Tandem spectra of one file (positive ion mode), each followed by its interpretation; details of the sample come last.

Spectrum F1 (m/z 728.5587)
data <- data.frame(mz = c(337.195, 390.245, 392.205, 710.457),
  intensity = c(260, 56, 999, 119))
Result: Ion formula C41H79NO7P+; adduct and structure open. This scan alone may not settle the call. RT 1322 s.

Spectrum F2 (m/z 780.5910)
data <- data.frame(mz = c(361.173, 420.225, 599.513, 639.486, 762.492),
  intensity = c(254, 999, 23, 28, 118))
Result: Tentative composition C45H83NO7P+. This scan alone may not settle the call. RT 1382 s.

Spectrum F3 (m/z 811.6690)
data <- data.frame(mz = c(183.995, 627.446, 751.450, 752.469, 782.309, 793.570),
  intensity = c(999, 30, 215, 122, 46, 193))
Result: Likely the lipid SM 42:3;O2 (C47H91N2O6P, [M+H]+). This scan alone may not settle the call. RT 1357 s.

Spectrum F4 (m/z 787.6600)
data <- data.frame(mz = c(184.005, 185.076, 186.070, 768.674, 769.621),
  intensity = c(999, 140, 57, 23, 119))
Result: Tentative composition C45H90N2O6P+. What was isolated is the M+2 isotope of that ion. RT 1332 s.

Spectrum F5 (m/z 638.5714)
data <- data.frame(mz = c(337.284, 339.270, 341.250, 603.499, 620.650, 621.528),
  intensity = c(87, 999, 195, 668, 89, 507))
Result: Tentative composition C39H76NO5+. This scan alone may not settle the call. RT 1401 s.

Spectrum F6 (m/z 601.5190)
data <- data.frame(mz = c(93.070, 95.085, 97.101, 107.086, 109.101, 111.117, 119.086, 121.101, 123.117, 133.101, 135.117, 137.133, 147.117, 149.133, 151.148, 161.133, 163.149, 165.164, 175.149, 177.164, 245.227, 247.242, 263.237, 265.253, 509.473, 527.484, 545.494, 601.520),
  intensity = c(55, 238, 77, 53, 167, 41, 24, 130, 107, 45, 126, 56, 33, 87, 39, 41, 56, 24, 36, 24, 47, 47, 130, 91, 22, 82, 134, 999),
  ion = c("C7H9+", "C7H11+", "C7H13+", "C8H11+", "C8H13+", "C8H15+", "C9H11+", "C9H13+", "C9H15+", "C10H13+", "C10H15+", "C10H17+", "C11H15+", "C11H17+", "C11H19+", "C12H17+", "C12H19+", "C12H21+", "C13H19+", "C13H21+", "C18H29+", "C18H31+", "C18H31O+", "C18H33O+", "C36H61O+ (loss of C3H8O3)", "C36H63O2+ (loss of C3H6O2)", "C36H65O3+ (loss of C3H4O)", "C39H69O4+ (precursor)"))
Result: Tentative composition C39H69O4+. RT 1339 s.

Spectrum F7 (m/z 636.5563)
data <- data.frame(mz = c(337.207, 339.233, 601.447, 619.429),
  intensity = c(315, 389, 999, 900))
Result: Tentative composition C39H74NO5+. This scan alone may not settle the call. Some main peaks are unassigned, so the spectrum may be mixed. RT 1339 s.

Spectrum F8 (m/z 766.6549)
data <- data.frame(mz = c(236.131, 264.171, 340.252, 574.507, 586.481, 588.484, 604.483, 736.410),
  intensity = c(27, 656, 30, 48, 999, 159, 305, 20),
  ion = c(NA, "C16H24O3+•", NA, "C33H68NO6+ (loss of C13H20O)", NA, NA, NA, NA))
Result: C46H88NO7+; most likely C46H89NO8 as [M+H-H2O]+. No structure assigned. This scan alone may not settle the call. RT 1409 s.

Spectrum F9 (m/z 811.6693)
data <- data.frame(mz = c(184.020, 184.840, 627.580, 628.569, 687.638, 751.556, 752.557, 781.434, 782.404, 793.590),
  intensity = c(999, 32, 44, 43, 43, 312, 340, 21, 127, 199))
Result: Tentative composition C47H92N2O6P+. This scan alone may not settle the call. RT 1366 s.

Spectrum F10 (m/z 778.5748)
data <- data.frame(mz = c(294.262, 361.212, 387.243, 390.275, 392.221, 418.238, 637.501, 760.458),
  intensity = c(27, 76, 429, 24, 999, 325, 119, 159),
  ion = c(NA, NA, NA, NA, NA, "C27H32NO3+", NA, NA))
Result: Ion formula C45H81NO7P+; adduct and structure open. Class: Glycerophospholipids. This scan alone may not settle the call. RT 1313 s.

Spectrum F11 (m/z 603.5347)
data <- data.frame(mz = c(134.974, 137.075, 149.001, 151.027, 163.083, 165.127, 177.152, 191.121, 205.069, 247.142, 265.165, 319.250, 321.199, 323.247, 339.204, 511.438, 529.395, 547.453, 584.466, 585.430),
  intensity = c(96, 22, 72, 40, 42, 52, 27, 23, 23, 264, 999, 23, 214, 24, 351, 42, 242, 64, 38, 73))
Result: Ion formula C39H71O4+; adduct and structure open. This scan alone may not settle the call. Some main peaks are unassigned, so the spectrum may be mixed. RT 1396 s.

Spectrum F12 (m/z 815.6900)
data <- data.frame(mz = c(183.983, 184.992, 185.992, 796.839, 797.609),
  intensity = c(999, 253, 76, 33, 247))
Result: Tentative composition C47H94N2O6P+. What was isolated is the M+2 isotope of that ion. RT 1406 s.

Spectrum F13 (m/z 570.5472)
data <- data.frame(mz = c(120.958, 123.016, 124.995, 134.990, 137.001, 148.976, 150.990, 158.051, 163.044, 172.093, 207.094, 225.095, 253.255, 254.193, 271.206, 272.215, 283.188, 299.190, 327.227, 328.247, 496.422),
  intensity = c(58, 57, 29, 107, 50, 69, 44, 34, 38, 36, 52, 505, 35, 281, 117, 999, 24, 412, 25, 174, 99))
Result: Tentative composition C35H72NO4+. This scan alone may not settle the call. RT 1353 s.

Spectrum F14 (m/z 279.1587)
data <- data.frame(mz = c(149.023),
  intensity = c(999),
  ion = c("C8H5O3+ (loss of C8H18O)"))
Result: C16H23O4+; most likely C16H22O4 as [M+H]+. No structure assigned. Class: Benzene and substituted derivatives. RT 1421 s.
Candidates for C16H22O4 [M+H]+, with the chance of each: Dibutyl phthalate, CCCCOC(=O)c1ccccc1C(=O)OCCCC (30%); Diisobutyl phthalate, CC(C)COC(=O)c1ccccc1C(=O)OCC(C)C (6%); Octyl hydrogen phthalate, CCCCCCCCOC(=O)c1ccccc1C(=O)O (5%); Butyl isobutyl phthalate, CCCCOC(=O)c1ccccc1C(=O)OCC(C)C (3%); other (56%)

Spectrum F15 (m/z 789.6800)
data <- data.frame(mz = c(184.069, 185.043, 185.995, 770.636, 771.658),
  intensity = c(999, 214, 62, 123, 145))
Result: Tentative composition C45H94N2O6P+. This scan alone may not settle the call. RT 1404 s.

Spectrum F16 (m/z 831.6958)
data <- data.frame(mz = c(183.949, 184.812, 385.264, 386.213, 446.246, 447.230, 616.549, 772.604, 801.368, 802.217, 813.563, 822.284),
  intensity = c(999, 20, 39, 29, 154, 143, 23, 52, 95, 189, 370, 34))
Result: Tentative composition C47H96N2O7P+. This scan alone may not settle the call. Some main peaks are unassigned, so the spectrum may be mixed. RT 1364 s.

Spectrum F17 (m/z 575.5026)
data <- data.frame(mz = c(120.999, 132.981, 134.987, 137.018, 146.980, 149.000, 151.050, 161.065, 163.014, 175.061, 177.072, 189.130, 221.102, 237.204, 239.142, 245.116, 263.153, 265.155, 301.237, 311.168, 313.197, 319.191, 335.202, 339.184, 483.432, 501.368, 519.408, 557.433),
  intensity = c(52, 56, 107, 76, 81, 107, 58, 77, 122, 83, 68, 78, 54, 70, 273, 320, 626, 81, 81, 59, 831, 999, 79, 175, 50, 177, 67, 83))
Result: Ion formula C37H67O4+; adduct and structure open. This scan alone may not settle the call. Some main peaks are unassigned, so the spectrum may be mixed. RT 1337 s.

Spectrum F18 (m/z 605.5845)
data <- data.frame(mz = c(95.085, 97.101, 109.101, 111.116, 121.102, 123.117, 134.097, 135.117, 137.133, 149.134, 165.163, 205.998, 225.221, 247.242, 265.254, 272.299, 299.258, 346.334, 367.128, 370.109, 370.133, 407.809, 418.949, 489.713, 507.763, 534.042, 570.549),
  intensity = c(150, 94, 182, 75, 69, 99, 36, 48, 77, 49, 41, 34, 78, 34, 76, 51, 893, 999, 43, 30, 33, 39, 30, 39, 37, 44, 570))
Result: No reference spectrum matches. Formula: undetermined. Mass differences fit H2O + NH3 to 570.549. Low-mass fragments fit 137.133 C10H17+, 123.117 C9H15+, 121.102 C9H13+, 111.116 C8H15+, 109.101 C8H13+, 97.101 C7H13+, 95.085 C7H11+. RT 1352 s.

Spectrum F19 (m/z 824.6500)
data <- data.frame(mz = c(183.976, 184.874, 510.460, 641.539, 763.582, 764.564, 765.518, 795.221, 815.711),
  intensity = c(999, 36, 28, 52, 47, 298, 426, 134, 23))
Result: Tentative composition C48H91NO7P+. This scan alone may not settle the call. RT 1367 s.

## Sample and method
MS platform: LTQ Velos ETD
Study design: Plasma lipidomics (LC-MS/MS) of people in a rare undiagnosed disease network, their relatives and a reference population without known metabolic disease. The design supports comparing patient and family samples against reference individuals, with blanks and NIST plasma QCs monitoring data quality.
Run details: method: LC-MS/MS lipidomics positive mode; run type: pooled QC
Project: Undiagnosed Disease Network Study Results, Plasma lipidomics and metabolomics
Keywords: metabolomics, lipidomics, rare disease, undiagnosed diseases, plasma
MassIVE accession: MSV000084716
